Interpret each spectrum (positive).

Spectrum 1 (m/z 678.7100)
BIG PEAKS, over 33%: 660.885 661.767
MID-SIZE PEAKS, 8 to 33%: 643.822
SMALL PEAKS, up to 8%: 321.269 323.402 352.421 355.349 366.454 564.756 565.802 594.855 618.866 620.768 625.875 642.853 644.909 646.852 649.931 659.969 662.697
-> Composition C45H92NO2+; not identified further. A better scan would help confirm this. RT = 4118 s

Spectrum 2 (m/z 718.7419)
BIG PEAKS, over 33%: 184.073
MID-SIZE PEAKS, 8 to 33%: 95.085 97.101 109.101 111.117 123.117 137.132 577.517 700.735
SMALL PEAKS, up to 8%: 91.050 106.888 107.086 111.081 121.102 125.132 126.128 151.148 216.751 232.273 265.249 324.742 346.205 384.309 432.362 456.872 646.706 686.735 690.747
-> Neutral losses: H2O to 700.735. By mass alone: 109.101 C8H13+, 97.101 C7H13+, 95.085 C7H11+. No confident formula. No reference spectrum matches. RT = 4123 s

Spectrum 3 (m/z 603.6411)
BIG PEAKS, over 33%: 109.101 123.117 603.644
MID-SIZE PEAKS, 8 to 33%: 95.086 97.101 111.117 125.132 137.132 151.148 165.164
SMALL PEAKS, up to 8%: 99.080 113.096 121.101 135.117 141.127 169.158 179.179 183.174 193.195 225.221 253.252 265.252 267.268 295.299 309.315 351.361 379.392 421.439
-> Best ion formula, uncertain: C42H83O+. Estimated probability 0.74. RT = 4124 s

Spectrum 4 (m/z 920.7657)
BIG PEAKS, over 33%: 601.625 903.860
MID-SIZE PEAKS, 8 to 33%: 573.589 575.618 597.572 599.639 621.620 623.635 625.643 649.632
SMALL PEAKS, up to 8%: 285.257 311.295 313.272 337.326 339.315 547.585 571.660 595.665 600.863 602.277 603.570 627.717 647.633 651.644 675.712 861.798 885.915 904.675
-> Fragments: 649.632 C46H81O+, 601.625 C42H81O+. Best ion formula, uncertain: C59H102NO6+. Estimated probability 0.74. RT = 4126 s

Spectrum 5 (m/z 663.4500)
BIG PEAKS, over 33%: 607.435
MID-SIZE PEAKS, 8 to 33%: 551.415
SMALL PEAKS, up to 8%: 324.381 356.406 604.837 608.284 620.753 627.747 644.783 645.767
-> Composition C42H64O4P+; not identified further. A better scan would help confirm this. Some main peaks are unassigned, so the spectrum may be mixed. RT = 4127 s

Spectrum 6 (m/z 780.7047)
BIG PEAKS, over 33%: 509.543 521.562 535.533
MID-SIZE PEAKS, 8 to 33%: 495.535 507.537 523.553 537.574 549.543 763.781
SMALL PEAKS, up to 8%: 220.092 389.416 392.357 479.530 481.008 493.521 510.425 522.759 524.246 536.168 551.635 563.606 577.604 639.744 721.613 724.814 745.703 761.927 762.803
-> Composition C48H94NO6+; not identified further. A better scan would help confirm this. RT = 4130 s

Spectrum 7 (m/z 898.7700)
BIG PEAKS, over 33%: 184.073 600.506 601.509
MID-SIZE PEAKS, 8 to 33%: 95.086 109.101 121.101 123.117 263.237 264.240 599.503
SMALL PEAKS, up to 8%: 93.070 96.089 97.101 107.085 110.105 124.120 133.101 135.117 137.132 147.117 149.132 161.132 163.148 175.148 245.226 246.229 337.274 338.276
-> By mass alone: 123.117 C9H15+, 109.101 C8H13+, 95.086 C7H11+. No confident formula. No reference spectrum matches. RT = 4132 s

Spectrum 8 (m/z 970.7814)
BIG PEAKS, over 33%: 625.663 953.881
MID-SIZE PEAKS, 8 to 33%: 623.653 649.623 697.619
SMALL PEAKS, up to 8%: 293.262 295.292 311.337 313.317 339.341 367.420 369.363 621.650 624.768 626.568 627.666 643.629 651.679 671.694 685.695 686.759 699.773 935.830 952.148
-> Best ion formula, uncertain: C63H104NO6+. Estimated probability 0.54. RT = 4133 s

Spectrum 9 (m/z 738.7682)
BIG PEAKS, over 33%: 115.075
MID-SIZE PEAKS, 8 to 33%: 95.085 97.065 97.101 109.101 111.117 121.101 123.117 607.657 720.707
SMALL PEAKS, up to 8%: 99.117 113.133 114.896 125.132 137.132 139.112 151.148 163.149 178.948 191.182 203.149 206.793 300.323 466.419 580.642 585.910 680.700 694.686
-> By mass alone: 111.117 C8H15+, 109.101 C8H13+, 97.101 C7H13+. Ranked ion formulas (unconfirmed): C48H100NO3+ 0.36. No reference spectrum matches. RT = 4138 s

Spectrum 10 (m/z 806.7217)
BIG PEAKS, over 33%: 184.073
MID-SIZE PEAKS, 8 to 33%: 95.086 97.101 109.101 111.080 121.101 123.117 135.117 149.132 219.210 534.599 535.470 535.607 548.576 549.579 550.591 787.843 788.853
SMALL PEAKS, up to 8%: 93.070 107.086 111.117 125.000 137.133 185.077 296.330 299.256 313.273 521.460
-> By mass alone: 121.101 C9H13+, 109.101 C8H13+, 95.086 C7H11+. No confident formula. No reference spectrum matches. RT = 4139 s

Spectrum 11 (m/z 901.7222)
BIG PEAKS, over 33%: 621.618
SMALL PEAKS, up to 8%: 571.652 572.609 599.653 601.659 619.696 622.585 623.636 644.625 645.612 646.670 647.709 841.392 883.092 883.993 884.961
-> Best ion formula, uncertain: C57H98NaO6+. RT = 4140 s

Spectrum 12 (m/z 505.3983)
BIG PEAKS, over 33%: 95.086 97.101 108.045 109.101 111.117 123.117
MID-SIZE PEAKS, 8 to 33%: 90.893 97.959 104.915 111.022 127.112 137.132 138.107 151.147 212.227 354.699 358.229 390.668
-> By mass alone: 123.117 C9H15+, 109.101 C8H13+, 95.086 C7H11+. Ranked ion formulas (unconfirmed): C30H53N2O4+ 0.30. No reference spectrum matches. RT = 4144 s

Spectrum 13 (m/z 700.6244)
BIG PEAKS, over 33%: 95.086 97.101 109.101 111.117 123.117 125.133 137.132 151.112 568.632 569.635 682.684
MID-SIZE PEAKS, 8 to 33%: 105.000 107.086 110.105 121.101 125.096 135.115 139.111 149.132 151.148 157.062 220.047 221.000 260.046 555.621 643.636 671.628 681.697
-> By mass alone: 123.117 C9H15+, 109.101 C8H13+, 95.086 C7H11+. Ranked ion formulas (unconfirmed): C45H82NO4+ 0.23. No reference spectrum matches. RT = 4148 s

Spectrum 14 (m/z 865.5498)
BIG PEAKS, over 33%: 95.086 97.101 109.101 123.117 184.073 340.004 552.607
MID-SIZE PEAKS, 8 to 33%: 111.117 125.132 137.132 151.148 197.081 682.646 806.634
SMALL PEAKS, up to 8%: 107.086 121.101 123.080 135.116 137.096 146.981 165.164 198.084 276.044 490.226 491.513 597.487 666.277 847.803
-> By mass alone: 109.101 C8H13+, 97.101 C7H13+, 95.086 C7H11+. No confident formula. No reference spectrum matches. RT = 4152 s

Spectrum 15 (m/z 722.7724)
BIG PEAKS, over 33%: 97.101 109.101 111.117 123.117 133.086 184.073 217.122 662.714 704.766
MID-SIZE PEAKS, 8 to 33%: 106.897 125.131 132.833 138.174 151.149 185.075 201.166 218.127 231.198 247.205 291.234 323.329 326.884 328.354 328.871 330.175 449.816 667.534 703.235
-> Neutral losses: H2O to 704.766. By mass alone: 111.117 C8H15+, 109.101 C8H13+, 97.101 C7H13+. No confident formula. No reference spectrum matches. RT = 4153 s

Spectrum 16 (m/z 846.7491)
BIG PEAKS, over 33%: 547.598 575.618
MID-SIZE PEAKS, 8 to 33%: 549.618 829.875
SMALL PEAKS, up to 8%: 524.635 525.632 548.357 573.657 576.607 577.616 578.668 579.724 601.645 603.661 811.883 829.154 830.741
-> Likely formula C53H96O6 ([M+NH4]+, ion C53H100NO6+). Likely class: Glycerolipids. A better scan would help confirm this. Estimated probability 0.93. RT = 4158 s

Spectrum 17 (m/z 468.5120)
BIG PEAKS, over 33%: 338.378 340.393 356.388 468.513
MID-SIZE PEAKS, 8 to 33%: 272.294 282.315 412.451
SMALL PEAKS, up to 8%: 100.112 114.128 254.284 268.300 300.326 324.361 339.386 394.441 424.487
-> Neutral losses: C4H8 to 412.451. Likely formula C31H66NO ([M]+, ion C31H66NO+). Likely class: Organonitrogen compounds. Estimated probability 0.74. RT = 4170 s

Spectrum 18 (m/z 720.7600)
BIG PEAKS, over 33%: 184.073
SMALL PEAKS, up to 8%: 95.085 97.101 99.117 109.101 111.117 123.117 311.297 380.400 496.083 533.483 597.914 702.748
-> By mass alone: 123.117 C9H15+, 97.101 C7H13+. No confident formula. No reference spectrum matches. RT = 4171 s

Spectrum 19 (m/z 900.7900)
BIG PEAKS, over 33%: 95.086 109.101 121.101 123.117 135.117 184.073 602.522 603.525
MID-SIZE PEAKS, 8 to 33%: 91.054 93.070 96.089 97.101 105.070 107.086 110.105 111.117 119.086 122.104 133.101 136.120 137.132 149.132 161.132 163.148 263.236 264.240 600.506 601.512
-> By mass alone: 121.101 C9H13+, 109.101 C8H13+, 95.086 C7H11+. No confident formula. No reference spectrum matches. RT = 4175 s

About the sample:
Organism: Homo sapiens
Mass spectrometer: LTQ Orbitrap Velos
Preparation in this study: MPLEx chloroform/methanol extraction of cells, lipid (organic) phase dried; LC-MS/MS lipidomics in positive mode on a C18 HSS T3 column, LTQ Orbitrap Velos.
Sample metadata: time: 12 h; method: lipidomics LC-MS/MS, HSST3 column, positive mode; treatment: icMERS-CoV infection; material: primary lung fibroblasts
Data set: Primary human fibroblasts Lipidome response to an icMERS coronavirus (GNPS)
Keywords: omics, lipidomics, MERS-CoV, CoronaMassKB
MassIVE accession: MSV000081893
